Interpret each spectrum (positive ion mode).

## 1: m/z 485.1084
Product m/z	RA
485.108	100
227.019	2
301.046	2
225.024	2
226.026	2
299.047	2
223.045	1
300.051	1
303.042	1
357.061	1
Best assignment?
Reads as siloxane background ion. A better scan would help confirm this. (p = 0.93). tR 5.8 min.

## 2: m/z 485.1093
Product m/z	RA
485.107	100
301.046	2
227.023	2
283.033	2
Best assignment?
Reads as siloxane background ion. A better scan would help confirm this. (p = 0.93). tR 5.7 min.

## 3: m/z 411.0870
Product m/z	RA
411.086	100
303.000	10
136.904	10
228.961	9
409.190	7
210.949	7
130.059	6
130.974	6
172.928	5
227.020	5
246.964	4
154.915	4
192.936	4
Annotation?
Reads as inorganic or metal-containing ion. (p = 0.65). tR 5.3 min.

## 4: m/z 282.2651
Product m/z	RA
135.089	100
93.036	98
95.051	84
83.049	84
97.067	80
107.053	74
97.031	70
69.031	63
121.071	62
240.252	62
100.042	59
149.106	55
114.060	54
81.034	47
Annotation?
Fragments with one fitting formula: 81.034 C5H5O+. tR 6.0 min.

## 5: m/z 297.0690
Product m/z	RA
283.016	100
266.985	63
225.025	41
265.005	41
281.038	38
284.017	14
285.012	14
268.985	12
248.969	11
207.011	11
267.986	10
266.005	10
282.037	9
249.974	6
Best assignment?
Reads as metal adduct ion. A better scan would help confirm this. (p = 0.65). tR 4.8 min.

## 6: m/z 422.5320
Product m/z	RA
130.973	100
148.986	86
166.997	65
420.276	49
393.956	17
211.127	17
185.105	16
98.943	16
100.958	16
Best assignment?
Reads as inorganic or metal-containing ion. (p = 0.80). tR 5.5 min.

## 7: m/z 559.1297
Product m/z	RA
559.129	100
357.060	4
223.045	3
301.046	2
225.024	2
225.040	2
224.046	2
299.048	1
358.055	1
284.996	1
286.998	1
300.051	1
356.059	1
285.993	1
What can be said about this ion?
Tentative composition C26H25ClN6NaO3S+. A better scan would help confirm this. (p = 0.69). tR 6.2 min.
Annotated peaks: 225.024: C10H10ClN2S+ | 559.129: C26H25ClN6NaO3S+ (precursor)
Chance of each structure for C26H25ClN6O3S [M+Na]+: N#CCCN(C1CCCC1)S(=O)(=O)c1ccc(Nc2ncc3c(n2)-c2ccc(Cl)cc2NC(=O)C3)cc1 (0.08) | [C-]#[N+]CCN(C1CCCC1)S(=O)(=O)c1ccc(Nc2ncc3c(n2)-c2ccc(Cl)cc2NC(=O)C3)cc1 (0.03) | not listed (0.89)

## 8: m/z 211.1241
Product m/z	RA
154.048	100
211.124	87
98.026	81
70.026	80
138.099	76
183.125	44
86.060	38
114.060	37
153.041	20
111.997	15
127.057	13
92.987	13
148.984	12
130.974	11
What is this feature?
Unknown. tR 3.8 min.

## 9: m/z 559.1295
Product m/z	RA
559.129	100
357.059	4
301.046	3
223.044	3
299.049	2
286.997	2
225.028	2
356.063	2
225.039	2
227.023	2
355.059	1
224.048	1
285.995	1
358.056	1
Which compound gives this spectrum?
Tentative composition C26H25ClN6NaO3S+. A better scan would help confirm this. (p = 0.69). tR 6.2 min.
Annotated peaks: 225.039: C9H6N4NaO2+ | 356.063: C18H15ClN3OS+ | 357.059: C22H13O3S+ | 559.129: C26H25ClN6NaO3S+ (precursor)
Chance of each structure for C26H25ClN6O3S [M+Na]+: N#CCCN(C1CCCC1)S(=O)(=O)c1ccc(Nc2ncc3c(n2)-c2ccc(Cl)cc2NC(=O)C3)cc1 (0.08) | [C-]#[N+]CCN(C1CCCC1)S(=O)(=O)c1ccc(Nc2ncc3c(n2)-c2ccc(Cl)cc2NC(=O)C3)cc1 (0.03) | not listed (0.89)

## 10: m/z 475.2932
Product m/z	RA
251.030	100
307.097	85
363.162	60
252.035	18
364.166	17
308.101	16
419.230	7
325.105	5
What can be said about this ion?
Tentative composition C26H35N8O+. This ion alone may not settle the call. Much of the strong signal is not assigned to this ion. tR 5.9 min.

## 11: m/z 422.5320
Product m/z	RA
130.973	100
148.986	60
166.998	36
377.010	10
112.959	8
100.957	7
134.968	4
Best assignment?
Reads as inorganic or metal-containing ion. (p = 0.80). tR 4.7 min.

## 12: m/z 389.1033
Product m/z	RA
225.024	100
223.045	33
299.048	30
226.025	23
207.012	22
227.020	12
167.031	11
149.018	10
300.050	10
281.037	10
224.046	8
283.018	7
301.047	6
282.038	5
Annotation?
Not annotated. tR 5.4 min.

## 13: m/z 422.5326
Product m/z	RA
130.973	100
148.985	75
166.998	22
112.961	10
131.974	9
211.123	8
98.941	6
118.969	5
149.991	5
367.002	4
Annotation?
Reads as inorganic or metal-containing ion. (p = 0.80). tR 4.7 min.

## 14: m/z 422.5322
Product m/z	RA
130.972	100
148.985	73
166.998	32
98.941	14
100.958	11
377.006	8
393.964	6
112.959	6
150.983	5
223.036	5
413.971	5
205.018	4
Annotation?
Reads as inorganic or metal-containing ion. (p = 0.80). tR 4.7 min.

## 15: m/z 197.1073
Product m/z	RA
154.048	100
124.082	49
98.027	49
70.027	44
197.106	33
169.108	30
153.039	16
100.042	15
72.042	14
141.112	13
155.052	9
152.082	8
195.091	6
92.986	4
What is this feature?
Not annotated. tR 4.9 min.

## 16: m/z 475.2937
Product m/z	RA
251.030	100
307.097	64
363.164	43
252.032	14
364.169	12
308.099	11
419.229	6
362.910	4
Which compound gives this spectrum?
Tentative composition C26H35N8O+. This ion alone may not settle the call. Much of the strong signal is not assigned to this ion. tR 5.9 min.

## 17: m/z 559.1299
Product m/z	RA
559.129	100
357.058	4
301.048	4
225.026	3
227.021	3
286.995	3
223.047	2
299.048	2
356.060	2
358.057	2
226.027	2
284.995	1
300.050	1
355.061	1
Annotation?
Tentative composition C26H25ClN6NaO3S+. A better scan would help confirm this. (p = 0.69). tR 6.2 min.
Annotated peaks: 300.050: C13H12ClN3NaO2+ | 559.129: C26H25ClN6NaO3S+ (precursor)
Chance of each structure for C26H25ClN6O3S [M+Na]+: N#CCCN(C1CCCC1)S(=O)(=O)c1ccc(Nc2ncc3c(n2)-c2ccc(Cl)cc2NC(=O)C3)cc1 (0.08) | [C-]#[N+]CCN(C1CCCC1)S(=O)(=O)c1ccc(Nc2ncc3c(n2)-c2ccc(Cl)cc2NC(=O)C3)cc1 (0.03) | not listed (0.89)

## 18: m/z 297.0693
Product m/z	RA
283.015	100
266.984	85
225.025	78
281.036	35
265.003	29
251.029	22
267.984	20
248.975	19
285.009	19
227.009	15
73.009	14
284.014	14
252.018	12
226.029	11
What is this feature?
Reads as metal adduct ion. (p = 0.70). tR 5.8 min.

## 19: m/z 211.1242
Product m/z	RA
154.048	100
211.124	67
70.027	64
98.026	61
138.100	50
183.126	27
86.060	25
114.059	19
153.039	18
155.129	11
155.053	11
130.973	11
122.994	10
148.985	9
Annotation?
No annotation. tR 4.3 min.

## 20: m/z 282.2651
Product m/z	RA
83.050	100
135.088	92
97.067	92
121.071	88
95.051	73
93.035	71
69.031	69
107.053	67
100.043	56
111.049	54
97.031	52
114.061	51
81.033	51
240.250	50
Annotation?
No confident match or formula. tR 6.0 min.

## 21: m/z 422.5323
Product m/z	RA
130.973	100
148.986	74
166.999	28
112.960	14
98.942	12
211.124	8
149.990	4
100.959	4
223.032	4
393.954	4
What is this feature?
Reads as inorganic or metal-containing ion. (p = 0.80). tR 4.0 min.

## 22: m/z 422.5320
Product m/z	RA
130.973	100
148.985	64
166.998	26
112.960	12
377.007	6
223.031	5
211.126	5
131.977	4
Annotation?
Reads as inorganic or metal-containing ion. (p = 0.80). tR 4.1 min.

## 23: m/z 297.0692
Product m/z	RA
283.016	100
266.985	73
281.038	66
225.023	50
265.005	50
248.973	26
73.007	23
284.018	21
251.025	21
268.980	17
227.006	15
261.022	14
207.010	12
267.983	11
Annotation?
Reads as metal adduct ion. (p = 0.70). tR 5.8 min.

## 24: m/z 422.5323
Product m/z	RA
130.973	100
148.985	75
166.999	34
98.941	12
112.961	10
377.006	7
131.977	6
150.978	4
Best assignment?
Reads as inorganic or metal-containing ion. (p = 0.80). tR 4.6 min.

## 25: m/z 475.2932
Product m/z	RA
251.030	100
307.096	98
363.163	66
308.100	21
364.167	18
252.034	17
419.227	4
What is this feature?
Tentative composition C26H35N8O+. This ion alone may not settle the call. Much of the strong signal is not assigned to this ion. tR 5.7 min.

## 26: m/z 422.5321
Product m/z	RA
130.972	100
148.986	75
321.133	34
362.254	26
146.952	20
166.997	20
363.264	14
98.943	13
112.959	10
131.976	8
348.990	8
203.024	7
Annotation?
Reads as inorganic or metal-containing ion. A better scan would help confirm this. (p = 0.78). tR 5.3 min.

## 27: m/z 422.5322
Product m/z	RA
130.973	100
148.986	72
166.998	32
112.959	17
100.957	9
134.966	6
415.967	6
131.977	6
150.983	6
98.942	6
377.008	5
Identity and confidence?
Reads as inorganic or metal-containing ion. (p = 0.80). tR 4.1 min.

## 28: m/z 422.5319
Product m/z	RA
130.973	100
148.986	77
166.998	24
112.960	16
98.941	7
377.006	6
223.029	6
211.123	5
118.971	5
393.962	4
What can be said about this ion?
Reads as inorganic or metal-containing ion. (p = 0.80). tR 4.1 min.

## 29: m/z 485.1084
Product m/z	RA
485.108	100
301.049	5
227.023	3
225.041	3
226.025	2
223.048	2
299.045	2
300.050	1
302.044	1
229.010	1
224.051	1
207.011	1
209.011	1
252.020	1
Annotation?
Reads as siloxane background ion. A better scan would help confirm this. (p = 0.93). tR 5.8 min.

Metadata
MS platform: impact HD
Run type: pooled QC
Project: Human Skin Microbiome Isolates
